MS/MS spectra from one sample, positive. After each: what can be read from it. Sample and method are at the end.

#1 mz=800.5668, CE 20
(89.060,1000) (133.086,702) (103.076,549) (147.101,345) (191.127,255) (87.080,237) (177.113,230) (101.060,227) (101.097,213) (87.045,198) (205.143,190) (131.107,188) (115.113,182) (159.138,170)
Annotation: By mass alone: 89.060 C4H9O2+, 87.045 C4H7O2+. No confident formula. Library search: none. The spectrum may be mixed. Retention time: 249 s.

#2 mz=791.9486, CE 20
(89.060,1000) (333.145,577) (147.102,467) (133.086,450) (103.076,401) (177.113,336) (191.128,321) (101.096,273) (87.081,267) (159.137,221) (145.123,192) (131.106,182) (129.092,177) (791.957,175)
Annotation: By mass alone: 89.060 C4H9O2+. No confident formula. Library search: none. The spectrum may be mixed. Retention time: 249 s.

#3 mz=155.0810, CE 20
(109.076,1000) [C6H9N2+ loss of CH2O2] (128.071,670) [C6H10NO2+ loss of HCN] (100.076,252) [C5H10NO+ loss of C2HNO] (82.065,183) [C5H8N+ loss of C2H3NO2] (70.065,115) [C4H8N+ pyrrolinium (proline/pyrrolidine immonium)] (110.081,86) (67.029,84) [C3H3N2+ loss of C4H8O2] (129.074,67) (155.081,39) [C7H11N2O2+ (precursor)]
Annotation: Likely 1-(cyanomethyl)pyrrolidine-2-carboxylic acid, N#CCN1CCCC1C(=O)O (C7H10N2O2, [M+H]+). Likely class: Carboxylic acids and derivatives. Confidence 0.72. Retention time: 250 s.
Possible structures for C7H10N2O2 [M+H]+ (probability): 1-(cyanomethyl)pyrrolidine-2-carboxylic acid, N#CCN1CCCC1C(=O)O: 0.72 | none of these: 0.28

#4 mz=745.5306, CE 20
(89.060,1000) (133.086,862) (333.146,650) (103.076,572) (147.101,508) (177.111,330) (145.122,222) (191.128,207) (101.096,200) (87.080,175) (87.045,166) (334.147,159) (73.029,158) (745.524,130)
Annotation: By mass alone: 89.060 C4H9O2+, 87.045 C4H7O2+, 73.029 C3H5O2+. No confident formula. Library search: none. The spectrum may be mixed. Retention time: 251 s.

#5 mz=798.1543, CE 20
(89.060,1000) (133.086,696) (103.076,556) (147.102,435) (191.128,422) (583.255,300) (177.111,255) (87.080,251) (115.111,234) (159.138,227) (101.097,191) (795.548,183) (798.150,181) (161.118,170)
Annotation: By mass alone: 89.060 C4H9O2+. No confident formula. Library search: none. The spectrum may be mixed. Retention time: 252 s.

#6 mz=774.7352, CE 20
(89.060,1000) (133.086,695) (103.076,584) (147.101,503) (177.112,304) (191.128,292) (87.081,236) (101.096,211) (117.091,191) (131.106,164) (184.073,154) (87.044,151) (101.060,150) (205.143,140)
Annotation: By mass alone: 89.060 C4H9O2+, 87.044 C4H7O2+. No confident formula. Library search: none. The spectrum may be mixed. Retention time: 252 s.

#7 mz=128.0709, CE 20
(100.076,1000) [C5H10NO+ loss of CO] (70.066,820) [C4H8N+ loss of C2H2O2] (128.071,379) [C6H10NO2+ (precursor)]
Annotation: The ion is C6H10NO2+. Possibly formed in the source. Confidence 0.99. Retention time: 253 s.

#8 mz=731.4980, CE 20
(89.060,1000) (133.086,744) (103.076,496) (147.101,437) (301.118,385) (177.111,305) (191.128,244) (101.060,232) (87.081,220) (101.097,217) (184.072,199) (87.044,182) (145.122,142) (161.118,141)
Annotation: By mass alone: 89.060 C4H9O2+, 87.044 C4H7O2+. No confident formula. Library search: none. The spectrum may be mixed. Retention time: 254 s.

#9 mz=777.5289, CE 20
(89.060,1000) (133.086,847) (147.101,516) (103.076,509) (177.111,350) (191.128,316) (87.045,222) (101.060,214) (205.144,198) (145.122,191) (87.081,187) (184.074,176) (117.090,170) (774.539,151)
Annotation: By mass alone: 89.060 C4H9O2+, 87.045 C4H7O2+. No confident formula. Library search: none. Retention time: 255 s.

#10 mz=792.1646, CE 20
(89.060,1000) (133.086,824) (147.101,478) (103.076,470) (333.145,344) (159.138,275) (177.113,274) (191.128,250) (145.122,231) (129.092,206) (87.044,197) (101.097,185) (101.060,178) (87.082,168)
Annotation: By mass alone: 89.060 C4H9O2+, 87.044 C4H7O2+. No confident formula. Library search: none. The spectrum may be mixed. Retention time: 255 s.

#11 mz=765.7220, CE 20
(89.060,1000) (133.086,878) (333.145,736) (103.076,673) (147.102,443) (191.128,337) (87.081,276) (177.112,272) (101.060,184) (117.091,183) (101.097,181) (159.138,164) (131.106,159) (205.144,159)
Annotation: By mass alone: 89.060 C4H9O2+. No confident formula. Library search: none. The spectrum may be mixed. Retention time: 256 s.

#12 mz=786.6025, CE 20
(786.599,1000) [C44H85NO8P+ (precursor)] (184.073,979) [C5H15NO4P+] (784.584,875) (133.086,596) (147.101,403) [C7H15O3+] (89.060,377) (103.076,334) [C5H11O2+] (191.128,212) [C9H19O4+] (177.112,210) (783.745,202) (783.570,199) (785.039,133) (87.080,121) [C5H11O+] (159.137,120) [C9H19O2+]
Annotation: Best ion formula, uncertain: C44H85NO8P+. Confidence 0.76. The spectrum may be mixed. Retention time: 256 s.

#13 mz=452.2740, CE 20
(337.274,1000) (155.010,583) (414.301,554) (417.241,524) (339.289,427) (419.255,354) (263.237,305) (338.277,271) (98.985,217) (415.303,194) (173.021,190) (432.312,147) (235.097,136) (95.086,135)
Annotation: Neutral losses: H2O + NH3 to 417.241. No confident formula. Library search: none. Retention time: 257 s.

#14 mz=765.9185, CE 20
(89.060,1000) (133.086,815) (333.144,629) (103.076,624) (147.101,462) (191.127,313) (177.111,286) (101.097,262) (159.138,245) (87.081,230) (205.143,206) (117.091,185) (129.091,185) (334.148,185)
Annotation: By mass alone: 89.060 C4H9O2+. No confident formula. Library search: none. The spectrum may be mixed. Retention time: 257 s.

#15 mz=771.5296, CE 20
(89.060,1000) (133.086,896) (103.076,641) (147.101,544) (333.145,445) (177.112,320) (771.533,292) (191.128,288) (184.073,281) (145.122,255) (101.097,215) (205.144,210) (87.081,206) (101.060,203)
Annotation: By mass alone: 89.060 C4H9O2+. No confident formula. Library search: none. The spectrum may be mixed. Retention time: 258 s.

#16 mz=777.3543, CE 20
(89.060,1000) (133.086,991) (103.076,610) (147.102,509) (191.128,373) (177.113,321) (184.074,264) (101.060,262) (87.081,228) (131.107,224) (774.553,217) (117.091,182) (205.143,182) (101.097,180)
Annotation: By mass alone: 89.060 C4H9O2+. No confident formula. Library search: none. The spectrum may be mixed. Retention time: 258 s.

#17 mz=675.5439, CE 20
(184.073,1000) [C5H15NO4P+] (675.544,432) [C37H76N2O6P+ (precursor)] (89.060,156) (133.086,98) (673.529,74) (103.076,67) [C5H11O2+] (147.102,61) [C7H15O3+] (177.112,50) (185.076,49) (191.129,42)
Annotation: Probably SM 32:1;O2, C37H75N2O6P, as [M+H]+. Confidence 0.79. The spectrum may be mixed. Retention time: 260 s.

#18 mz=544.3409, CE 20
(544.341,1000) [C28H51NO7P+ (precursor)] (184.073,904) [C5H15NO4P+] (104.107,663) [C5H14NO+] (185.076,52) (105.111,36) (526.330,34) (86.096,33) (528.344,32) (542.325,28)
Annotation: Probably LPC 20:4, C28H50NO7P, as [M+H]+. Confidence 0.88. Retention time: 263 s.

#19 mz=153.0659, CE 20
(109.077,1000) [C6H9N2+ loss of CO2] (128.071,564) (136.039,429) [C7H6NO2+ loss of NH3] (100.076,304) (82.065,267) [C5H8N+ loss of C2HNO2] (92.049,210) [C6H6N+ loss of CH3NO2] (70.066,161) [C4H8N+ loss of C3HNO2] (108.045,131) [C6H6NO+ loss of CH3NO] (137.043,94)
Annotation: [M+H]+ of C7H8N2O2; best candidate, uncertain: N1-Methyl-4-pyridone-3-carboxamide, Cn1ccc(=O)c(C(N)=O)c1. Confidence 0.69. Retention time: 266 s.
Possible structures for C7H8N2O2 [M+H]+ (probability): N1-Methyl-4-pyridone-3-carboxamide, Cn1ccc(=O)c(C(N)=O)c1: 0.69 | 3,4-Diaminobenzoic acid, Nc1ccc(C(=O)O)cc1N: 0.04 | none of these: 0.27

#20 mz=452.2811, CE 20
(337.275,1000) (155.010,604) [C3H8O5P+] (417.240,571) [C21H38O6P+ loss of H2O + NH3] (339.288,455) (419.255,396) (263.236,355) [C18H31O+ loss of C3H12NO6P] (338.277,297) (173.020,246) [C3H10O6P+] (98.986,182) [H4O4P+] (207.091,164) (235.097,164) [C13H15O4+] (95.086,145) [C7H11+] (418.245,135) (245.225,126) [C18H29+]
Annotation: Best ion formula, uncertain: C21H43NO7P+. Confidence 0.73. Retention time: 278 s.

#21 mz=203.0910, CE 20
(125.097,1000) [C8H13O+ loss of CH2O4] (171.100,677)
Annotation: Best ion formula, uncertain: C9H15O5+. This scan alone may not settle the call. Confidence 0.88. Retention time: 283 s.

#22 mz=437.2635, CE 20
(155.011,1000) [C3H8O5P+] (339.291,655) [C21H39O3+ loss of H3PO4] (337.277,599) [C21H37O3+ loss of H5O4P]
Annotation: Likely formula C21H41O7P ([M+H]+, ion C21H42O7P+). Likely class: Glycerophospholipids. This scan alone may not settle the call. Confidence 0.85. Retention time: 285 s.

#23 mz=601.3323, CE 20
(341.305,1000) [C21H41O3+] (583.322,254) [C27H52O11P+ loss of H2O] (342.308,217) (339.291,166) [C21H39O3+] (584.327,135)
Annotation: Probably LPI 18:0, C27H53O12P, as [M+H]+. This scan alone may not settle the call. Confidence 0.73. Retention time: 287 s.

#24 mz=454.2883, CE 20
(155.011,1000) [C3H8O5P+] (337.275,960) (339.289,645) (419.255,524) [C21H40O6P+ loss of H2O + NH3] (417.240,459) (235.098,398) [C13H15O4+] (338.276,307) (263.236,272) [C18H31O+ loss of C3H14NO6P] (207.092,257) (98.985,253) [H4O4P+] (173.021,198) [C3H10O6P+] (340.293,192) (341.305,190) (81.070,174) [C6H9+]
Annotation: Best ion formula, uncertain: C21H45NO7P+. This ion alone may not settle the call. Confidence 0.85. Retention time: 287 s.

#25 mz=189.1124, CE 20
(95.086,1000) [C7H11+ loss of C2H6O4] (97.102,954) [C7H13+ loss of C2H4O4]
Annotation: [M+H]+ of C9H16O4; best candidate, uncertain: Azelaic acid, O=C(O)CCCCCCCC(=O)O. Likely class: Fatty Acyls. This ion alone may not settle the call. Confidence 0.57. Retention time: 289 s.

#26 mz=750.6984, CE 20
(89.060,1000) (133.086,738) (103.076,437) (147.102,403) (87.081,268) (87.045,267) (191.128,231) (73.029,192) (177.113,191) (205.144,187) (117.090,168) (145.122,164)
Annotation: By mass alone: 89.060 C4H9O2+, 87.045 C4H7O2+, 73.029 C3H5O2+. No confident formula. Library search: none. The spectrum may be mixed. Retention time: 290 s.

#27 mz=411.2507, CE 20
(313.272,1000) [C19H37O3+ loss of H3PO4] (155.011,728) [C3H8O5P+]
Annotation: Probably LPA 16:0, C19H39O7P, as [M+H]+. Confidence 0.77. Retention time: 293 s.

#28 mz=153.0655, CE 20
(153.066,1000) [C7H9N2O2+ (precursor)] (136.039,836) [C7H6NO2+ loss of NH3] (92.050,471) [C6H6N+ loss of CH3NO2]
Annotation: Likely formula C7H8N2O2 ([M+H]+, ion C7H9N2O2+). This scan alone may not settle the call. Confidence 0.84. Retention time: 295 s.
Possible structures for C7H8N2O2 [M+H]+ (probability): N1-Methyl-4-pyridone-3-carboxamide, Cn1ccc(=O)c(C(N)=O)c1: 0.35 | N1-Methyl-2-pyridone-5-carboxamide, Cn1cc(C(N)=O)ccc1=O: 0.03 | none of these: 0.62

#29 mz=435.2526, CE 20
(337.274,1000) [C21H37O3+ loss of H3PO4] (155.010,865) [C3H8O5P+] (207.090,684) (263.237,561) [C18H31O+ loss of C3H9O6P] (235.098,525) [C13H15O4+] (339.292,518) [C21H39O3+ loss of HO4P] (291.151,512)
Annotation: Probably LPA 18:2, C21H39O7P, as [M+H]+. Confidence 0.72. Retention time: 296 s.

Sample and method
Organism: Homo sapiens
MS platform: Bruker Impact II QqTOF
Material: serum
Clinical group: compensated NAFLD-related cirrhosis
Method: HILIC; SeQuant ZIC-pHILIC Column; Bruker Impact II QqTOF
Sample: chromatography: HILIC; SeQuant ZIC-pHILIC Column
Dataset: Cirrhosis-related metabolomics study
Repository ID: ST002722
